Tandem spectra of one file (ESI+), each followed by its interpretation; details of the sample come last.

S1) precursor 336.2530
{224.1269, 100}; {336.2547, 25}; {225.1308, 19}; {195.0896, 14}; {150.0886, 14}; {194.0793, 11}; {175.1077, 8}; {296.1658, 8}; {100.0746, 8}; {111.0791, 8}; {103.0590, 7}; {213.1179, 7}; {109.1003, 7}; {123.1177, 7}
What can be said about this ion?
Likely formula C20H33NO3 ([M+H]+, ion C20H34NO3+). Elutes at 8.4 min.
Peaks:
- 336.2547 C20H34NO3+ precursor
- 224.1269 C12H18NO3+
- 195.0896 C10H13NO3+•
- 123.1177 C9H15+
- 109.1003 C8H13+
- 100.0746 C5H10NO+

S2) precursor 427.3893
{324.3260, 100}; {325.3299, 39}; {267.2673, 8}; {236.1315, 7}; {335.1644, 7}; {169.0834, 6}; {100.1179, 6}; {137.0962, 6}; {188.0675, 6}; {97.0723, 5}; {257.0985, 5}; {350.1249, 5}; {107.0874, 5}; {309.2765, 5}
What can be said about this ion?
Likely formula C25H50N2O3 ([M+H]+, ion C25H51N2O3+). Elutes at 7.5 min.
Chance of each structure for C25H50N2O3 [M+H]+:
- 38% carboxymethyl-dimethyl-[3-(octadecanoylamino)propyl]azanium, CCCCCCCCCCCCCCCCCC(=O)NCCC[N+](C)(C)CC(=O)[O-]
- 4% CC(C)CCCCCCCCCCCCCCC(=O)NCCC[N+](C)(C)CC(=O)[O-]
- 58% none of these
Peaks:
- 324.3260 C21H42NO+
- 309.2765 C20H37O2+
- 267.2673 C18H35O+
- 137.0962 C9H13O+

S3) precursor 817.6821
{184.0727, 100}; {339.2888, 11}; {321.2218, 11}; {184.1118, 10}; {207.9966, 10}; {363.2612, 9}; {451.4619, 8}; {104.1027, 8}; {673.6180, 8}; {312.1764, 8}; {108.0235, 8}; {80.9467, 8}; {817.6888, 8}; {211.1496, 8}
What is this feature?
Probably PC O-38:2, C46H90NO7P, as [M+NH4]+. Elutes at 6.7 min.
Peaks:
- 451.4619 C29H59N2O+
- 339.2888 C21H39O3+
- 321.2218 C23H29O+
- 184.1118 C13H14N+
- 184.0727 C5H15NO4P+

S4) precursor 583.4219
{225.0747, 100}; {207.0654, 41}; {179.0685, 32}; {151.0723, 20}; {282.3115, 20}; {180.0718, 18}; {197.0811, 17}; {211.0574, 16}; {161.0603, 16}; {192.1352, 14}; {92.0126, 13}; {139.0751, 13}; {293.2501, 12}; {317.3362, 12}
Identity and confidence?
Tentative composition C33H59O8+. Another ion of the same compound would help confirm this. Elutes at 10.4 min.

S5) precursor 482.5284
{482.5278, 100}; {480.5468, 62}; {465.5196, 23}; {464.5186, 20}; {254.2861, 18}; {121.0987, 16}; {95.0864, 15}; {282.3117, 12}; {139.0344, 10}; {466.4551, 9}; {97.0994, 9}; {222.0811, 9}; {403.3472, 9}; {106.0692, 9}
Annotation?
The ion is C32H68NO+. This scan alone may not settle the call. Elutes at 9.6 min.

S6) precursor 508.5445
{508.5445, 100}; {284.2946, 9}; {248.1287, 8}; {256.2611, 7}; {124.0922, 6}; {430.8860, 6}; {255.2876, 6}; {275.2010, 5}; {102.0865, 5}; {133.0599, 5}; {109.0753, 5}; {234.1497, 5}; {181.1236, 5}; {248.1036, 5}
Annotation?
Tentative composition C34H70NO+. Elutes at 8.7 min.

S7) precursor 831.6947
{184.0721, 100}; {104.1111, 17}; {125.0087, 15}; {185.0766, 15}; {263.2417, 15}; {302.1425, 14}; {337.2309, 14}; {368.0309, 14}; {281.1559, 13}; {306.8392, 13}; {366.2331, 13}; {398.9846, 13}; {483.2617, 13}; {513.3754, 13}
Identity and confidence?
A weak lead: SM 42:0;O4, C47H97N2O8P, [M+H-H2O]+. Elutes at 6.4 min.

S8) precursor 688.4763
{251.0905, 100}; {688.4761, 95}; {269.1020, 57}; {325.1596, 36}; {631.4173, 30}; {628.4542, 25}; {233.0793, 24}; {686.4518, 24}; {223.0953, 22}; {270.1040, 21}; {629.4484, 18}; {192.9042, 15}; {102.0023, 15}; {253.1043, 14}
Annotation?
Losses from the precursor: C2H4O2 to 628.4542. Formula: undetermined. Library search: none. Elutes at 10.5 min.

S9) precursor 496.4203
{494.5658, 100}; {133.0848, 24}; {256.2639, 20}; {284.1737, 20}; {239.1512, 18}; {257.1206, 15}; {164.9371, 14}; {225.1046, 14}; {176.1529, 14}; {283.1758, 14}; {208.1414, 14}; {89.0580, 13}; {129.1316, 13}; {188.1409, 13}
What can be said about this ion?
Tentative composition C26H58NO7+. This scan alone may not settle the call. Much of the strong signal is not assigned to this ion. Elutes at 8.3 min.

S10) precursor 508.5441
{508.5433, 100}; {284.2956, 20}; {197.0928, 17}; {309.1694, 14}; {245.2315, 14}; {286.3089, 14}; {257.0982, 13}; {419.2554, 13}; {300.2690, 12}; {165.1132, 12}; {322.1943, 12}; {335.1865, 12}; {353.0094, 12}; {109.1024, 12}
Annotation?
Tentative composition C34H70NO+. This scan alone may not settle the call. Much of the strong signal is not assigned to this ion. Elutes at 8.2 min.

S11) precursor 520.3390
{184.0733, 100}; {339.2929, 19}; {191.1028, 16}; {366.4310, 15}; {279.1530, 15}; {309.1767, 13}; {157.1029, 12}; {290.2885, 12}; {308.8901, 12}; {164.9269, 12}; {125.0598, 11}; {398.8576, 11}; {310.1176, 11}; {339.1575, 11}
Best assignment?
Tentative composition C26H51NO7P+. Class: Glycerophospholipids. Elutes at 6.0 min.
Peaks:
- 339.2929 C24H37N+•
- 339.1575 C14H28O7P+
- 184.0733 C5H15NO4P+
- 125.0598 C7H9O2+

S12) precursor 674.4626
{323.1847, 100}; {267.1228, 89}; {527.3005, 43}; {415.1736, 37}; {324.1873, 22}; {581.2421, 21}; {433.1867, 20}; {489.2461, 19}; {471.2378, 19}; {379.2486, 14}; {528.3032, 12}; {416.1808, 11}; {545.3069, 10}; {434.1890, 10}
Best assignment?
Likely formula C39H60O8 ([M+NH4]+, ion C39H64NO8+). Elutes at 8.6 min.
Chance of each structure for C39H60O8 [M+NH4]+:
- 55% CC(C)(C)c1cc(CCC(=O)OCC(CO)(CO)COC(=O)CCc2cc(C(C)(C)C)c(O)c(C(C)(C)C)c2)cc(C(C)(C)C)c1O
- 45% none of these
Peaks:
- 545.3069 C31H45O8+
- 489.2461 C27H37O8+
- 433.1867 C23H29O8+
- 416.1808 C23H28O7+•
- 379.2486 C22H35O5+
- 323.1847 C18H27O5+
- 267.1228 C14H19O5+

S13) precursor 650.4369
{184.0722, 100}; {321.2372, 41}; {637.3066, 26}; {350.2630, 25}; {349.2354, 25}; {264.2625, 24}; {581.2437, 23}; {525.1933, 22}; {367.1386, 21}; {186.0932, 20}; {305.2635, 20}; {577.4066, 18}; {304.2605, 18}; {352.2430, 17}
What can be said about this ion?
A weak lead: PC 25:1;O, C33H64NO9P, [M+H]+. Elutes at 7.9 min.

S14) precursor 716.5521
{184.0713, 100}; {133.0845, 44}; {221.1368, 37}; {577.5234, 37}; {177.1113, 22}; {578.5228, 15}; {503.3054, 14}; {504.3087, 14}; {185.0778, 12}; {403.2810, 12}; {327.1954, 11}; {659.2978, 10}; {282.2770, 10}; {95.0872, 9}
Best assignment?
Formula: undetermined. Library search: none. Elutes at 8.3 min.

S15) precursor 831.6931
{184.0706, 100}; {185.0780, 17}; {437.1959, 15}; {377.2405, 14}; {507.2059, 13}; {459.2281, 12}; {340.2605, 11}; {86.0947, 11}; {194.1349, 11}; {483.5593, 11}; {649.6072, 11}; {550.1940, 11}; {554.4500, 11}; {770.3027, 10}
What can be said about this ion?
Tentative composition C47H96N2O7P+. This scan alone may not settle the call. Elutes at 6.6 min.

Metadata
Organism listed for the study: Pseudomonas aeruginosa group
Acquired on: maXis
Sample: material: sputum culture in artificial CF medium; setting: pH 8
Data set: WinCF pH Experiments
Accession: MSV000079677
